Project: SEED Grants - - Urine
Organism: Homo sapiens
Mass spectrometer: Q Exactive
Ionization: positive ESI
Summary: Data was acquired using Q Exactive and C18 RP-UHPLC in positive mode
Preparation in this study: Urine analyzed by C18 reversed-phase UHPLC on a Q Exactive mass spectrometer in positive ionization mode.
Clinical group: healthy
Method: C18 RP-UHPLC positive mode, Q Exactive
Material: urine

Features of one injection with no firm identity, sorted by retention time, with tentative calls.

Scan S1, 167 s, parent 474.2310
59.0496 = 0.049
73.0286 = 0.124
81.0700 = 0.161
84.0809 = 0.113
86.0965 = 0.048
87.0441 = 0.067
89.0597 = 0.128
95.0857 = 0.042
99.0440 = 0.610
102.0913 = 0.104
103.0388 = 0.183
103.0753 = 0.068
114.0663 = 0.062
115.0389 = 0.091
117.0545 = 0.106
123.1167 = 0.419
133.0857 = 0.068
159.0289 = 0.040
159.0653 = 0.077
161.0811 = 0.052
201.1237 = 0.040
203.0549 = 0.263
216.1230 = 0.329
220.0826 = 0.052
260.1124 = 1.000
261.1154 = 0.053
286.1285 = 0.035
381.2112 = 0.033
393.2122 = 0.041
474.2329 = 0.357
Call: Low-mass fragments fit 123.1167 C9H15+, 117.0545 C5H9O3+, 115.0389 C5H7O3+, 103.0753 C5H11O2+, 103.0388 C4H7O3+, 102.0913 C5H12NO+, 99.0440 C5H7O2+, 89.0597 C4H9O2+, 87.0441 C4H7O2+, 84.0809 C5H10N+, 81.0700 C6H9+, 73.0286 C3H5O2+. Candidate ion formulas, none certain: C22H36NO10+ 0.18; C20H37NNaO10+ 0.10. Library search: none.

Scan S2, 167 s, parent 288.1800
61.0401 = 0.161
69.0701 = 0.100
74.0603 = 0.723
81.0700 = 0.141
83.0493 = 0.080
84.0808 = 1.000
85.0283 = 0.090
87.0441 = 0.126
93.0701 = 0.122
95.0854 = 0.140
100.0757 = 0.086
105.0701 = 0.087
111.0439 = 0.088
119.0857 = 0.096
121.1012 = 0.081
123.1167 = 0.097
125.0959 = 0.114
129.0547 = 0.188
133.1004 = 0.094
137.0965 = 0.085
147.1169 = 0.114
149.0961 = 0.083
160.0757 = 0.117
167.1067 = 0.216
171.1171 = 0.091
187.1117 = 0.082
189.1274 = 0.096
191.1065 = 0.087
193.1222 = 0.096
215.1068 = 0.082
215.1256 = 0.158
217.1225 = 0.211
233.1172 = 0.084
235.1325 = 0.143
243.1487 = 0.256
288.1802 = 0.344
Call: Best ion formula, uncertain: C14H26NO5+. (p = 0.78).
Assigned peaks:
m/z 69.0701 C5H9+
m/z 74.0603 C3H8NO+
m/z 81.0700 C6H9+
m/z 83.0493 C5H7O+
m/z 84.0808 C5H10N+
m/z 85.0283 C4H5O2+
m/z 87.0441 C4H7O2+
m/z 93.0701 C7H9+
m/z 95.0854 C7H11+
m/z 100.0757 C5H10NO+
m/z 105.0701 C8H9+
m/z 111.0439 C6H7O2+
m/z 119.0857 C9H11+
m/z 121.1012 C9H13+
m/z 123.1167 C9H15+
m/z 125.0959 C8H13O+
m/z 129.0547 C6H9O3+
m/z 133.1004 C10H13+
m/z 137.0965 C9H13O+
m/z 147.1169 C11H15+
m/z 149.0961 C10H13O+
m/z 167.1067 C10H15O2+
m/z 171.1171 C13H15+
m/z 187.1117 C13H15O+
m/z 189.1274 C13H17O+ (CH9NO4 lost)
m/z 191.1065 C12H15O2+ (C2H11NO3 lost)
m/z 193.1222 C12H17O2+ (C2H9NO3 lost)
m/z 217.1225 C14H17O2+ (H9NO3 lost)
m/z 235.1325 C14H19O3+ (2 H2O + NH3 lost)
m/z 288.1802 C14H26NO5+ precursor

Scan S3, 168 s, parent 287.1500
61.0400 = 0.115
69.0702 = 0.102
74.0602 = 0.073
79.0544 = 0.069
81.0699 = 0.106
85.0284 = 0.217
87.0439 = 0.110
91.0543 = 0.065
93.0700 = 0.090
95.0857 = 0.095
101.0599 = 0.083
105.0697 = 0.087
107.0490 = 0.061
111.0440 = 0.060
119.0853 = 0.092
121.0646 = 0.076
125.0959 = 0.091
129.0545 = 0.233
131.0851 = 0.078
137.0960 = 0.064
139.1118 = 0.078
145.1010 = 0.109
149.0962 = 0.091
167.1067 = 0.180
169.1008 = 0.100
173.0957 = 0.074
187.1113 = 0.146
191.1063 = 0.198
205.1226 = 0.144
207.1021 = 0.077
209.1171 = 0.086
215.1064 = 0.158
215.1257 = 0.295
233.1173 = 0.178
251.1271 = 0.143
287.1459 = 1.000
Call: Losses from the precursor: 3 H2O to 233.1173. Low-mass fragments fit 169.1008 C13H13+, 149.0962 C10H13O+, 145.1010 C11H13+, 139.1118 C9H15O+, 137.0960 C9H13O+, 131.0851 C10H11+, 129.0545 C6H9O3+, 119.0853 C9H11+, 111.0440 C6H7O2+, 105.0697 C8H9+, 101.0599 C5H9O2+, 95.0857 C7H11+, 93.0700 C7H9+, 91.0543 C7H7+, 87.0439 C4H7O2+, 85.0284 C4H5O2+, 81.0699 C6H9+, 79.0544 C6H7+, 74.0602 C3H8NO+, 69.0702 C5H9+. Possible markers: 91.0543 (benzyl or tropylium). No confident formula. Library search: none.

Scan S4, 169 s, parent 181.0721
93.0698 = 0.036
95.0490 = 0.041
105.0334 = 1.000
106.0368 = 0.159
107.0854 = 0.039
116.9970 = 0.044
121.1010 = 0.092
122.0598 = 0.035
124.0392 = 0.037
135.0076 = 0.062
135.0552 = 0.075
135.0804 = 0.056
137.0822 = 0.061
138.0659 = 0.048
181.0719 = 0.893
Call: Composition C7H9N4O2+; not identified further.

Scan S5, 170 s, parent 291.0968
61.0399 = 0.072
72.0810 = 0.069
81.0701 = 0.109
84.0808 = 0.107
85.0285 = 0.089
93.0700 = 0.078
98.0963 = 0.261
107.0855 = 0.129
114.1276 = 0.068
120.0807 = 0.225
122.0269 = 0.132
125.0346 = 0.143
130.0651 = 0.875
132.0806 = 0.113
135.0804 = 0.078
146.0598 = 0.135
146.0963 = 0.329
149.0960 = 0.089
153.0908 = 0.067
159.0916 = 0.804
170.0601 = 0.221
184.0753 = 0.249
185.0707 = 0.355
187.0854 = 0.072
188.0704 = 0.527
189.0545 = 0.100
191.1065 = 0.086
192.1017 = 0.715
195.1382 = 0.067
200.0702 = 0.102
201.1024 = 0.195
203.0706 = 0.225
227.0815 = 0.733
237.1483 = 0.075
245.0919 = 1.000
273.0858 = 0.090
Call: Likely Malonyltryptophan, O=C(O)CC(=O)NC(Cc1c[nH]c2ccccc12)C(=O)O or a close isomer (C14H14N2O5, [M+H]+). Class: Carboxylic acids and derivatives. (p = 0.76).
Chance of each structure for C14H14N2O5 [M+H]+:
Malonyltryptophan, O=C(O)CC(=O)NC(Cc1c[nH]c2ccccc12)C(=O)O (0.25)
something else (0.75)
Assigned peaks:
m/z 72.0810 C4H10N+
m/z 81.0701 C6H9+
m/z 84.0808 C5H10N+
m/z 85.0285 C4H5O2+
m/z 93.0700 C7H9+
m/z 107.0855 C8H11+
m/z 120.0807 C8H10N+
m/z 125.0346 C5H5N2O2+
m/z 130.0651 C9H8N+
m/z 132.0806 C9H10N+
m/z 135.0804 C9H11O+
m/z 146.0598 C9H8NO+
m/z 146.0963 C10H12N+
m/z 149.0960 C10H13O+
m/z 159.0916 C10H11N2+
m/z 170.0601 C11H8NO+
m/z 184.0753 C12H10NO+
m/z 185.0707 C11H9N2O+
m/z 188.0704 C11H10NO2+
m/z 189.0545 C11H9O3+
m/z 191.1065 C12H15O2+ (C2N2O3 lost)
m/z 192.1017 C11H14NO2+ (C3HNO3 lost)
m/z 200.0702 C12H10NO2+ (C2H5NO3 lost)
m/z 201.1024 C12H13N2O+ (C2H2O4 lost)
m/z 203.0706 C12H11O3+ (C2H4N2O2 lost)
m/z 227.0815 C13H11N2O2+ (CH2O2 + H2O lost)
m/z 245.0919 C13H13N2O3+ (CH2O2 lost)
m/z 273.0858 C14H13N2O4+ (H2O lost)

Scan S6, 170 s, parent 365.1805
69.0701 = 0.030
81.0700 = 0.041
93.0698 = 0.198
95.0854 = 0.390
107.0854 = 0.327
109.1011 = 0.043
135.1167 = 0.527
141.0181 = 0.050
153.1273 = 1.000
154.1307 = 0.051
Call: C16H29O9+; most likely C16H28O9 as [M+H]+. No structure assigned. (p = 0.90).
Assigned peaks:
m/z 81.0700 C6H9+
m/z 93.0698 C7H9+
m/z 95.0854 C7H11+
m/z 107.0854 C8H11+
m/z 109.1011 C8H13+
m/z 135.1167 C10H15+
m/z 141.0181 C6H5O4+
m/z 153.1273 C10H17O+

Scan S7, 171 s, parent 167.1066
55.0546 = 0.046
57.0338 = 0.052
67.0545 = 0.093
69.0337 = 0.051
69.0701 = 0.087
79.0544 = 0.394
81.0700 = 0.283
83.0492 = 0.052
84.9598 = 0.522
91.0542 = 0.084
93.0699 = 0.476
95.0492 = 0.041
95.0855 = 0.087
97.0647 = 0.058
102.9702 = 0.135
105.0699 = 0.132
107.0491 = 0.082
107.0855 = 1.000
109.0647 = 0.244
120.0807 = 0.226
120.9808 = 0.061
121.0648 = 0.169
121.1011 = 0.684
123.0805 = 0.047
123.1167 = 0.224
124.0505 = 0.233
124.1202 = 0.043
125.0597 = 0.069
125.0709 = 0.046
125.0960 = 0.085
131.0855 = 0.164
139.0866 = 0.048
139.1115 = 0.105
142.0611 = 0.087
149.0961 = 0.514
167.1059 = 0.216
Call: Losses from the precursor: H2O to 149.0961, CO2 to 123.1167, CH2O2 to 121.1011, C2H4O2 to 107.0855. Low-mass fragments fit 149.0961 C10H13O+, 125.0960 C8H13O+, 125.0597 C7H9O2+, 124.0505 C5H6N3O+, 123.1167 C9H15+, 121.1011 C9H13+, 121.0648 C8H9O+, 120.0807 C8H10N+, 109.0647 C7H9O+, 107.0855 C8H11+, 107.0491 C7H7O+, 105.0699 C8H9+, 97.0647 C6H9O+, 95.0855 C7H11+, 93.0699 C7H9+, 91.0542 C7H7+, 83.0492 C5H7O+, 81.0700 C6H9+, 79.0544 C6H7+, 69.0701 C5H9+, 69.0337 C4H5O+, 67.0545 C5H7+, 57.0338 C3H5O+. Possible markers: 120.0807 (phenylalanine immonium). No confident formula. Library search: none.

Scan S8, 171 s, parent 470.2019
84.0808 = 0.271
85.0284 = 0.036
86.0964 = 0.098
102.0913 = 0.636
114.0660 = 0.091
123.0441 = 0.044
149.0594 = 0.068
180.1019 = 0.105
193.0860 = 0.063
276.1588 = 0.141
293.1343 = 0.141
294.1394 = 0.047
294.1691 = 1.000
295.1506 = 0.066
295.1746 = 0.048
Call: Best ion formula, uncertain: C22H32NO10+. (p = 0.66).
Assigned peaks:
m/z 84.0808 C5H10N+
m/z 86.0964 C5H12N+
m/z 102.0913 C5H12NO+
m/z 123.0441 C7H7O2+
m/z 149.0594 C9H9O2+
m/z 180.1019 C10H14NO2+
m/z 193.0860 C11H13O3+
m/z 276.1588 C16H22NO3+
m/z 294.1691 C16H24NO4+
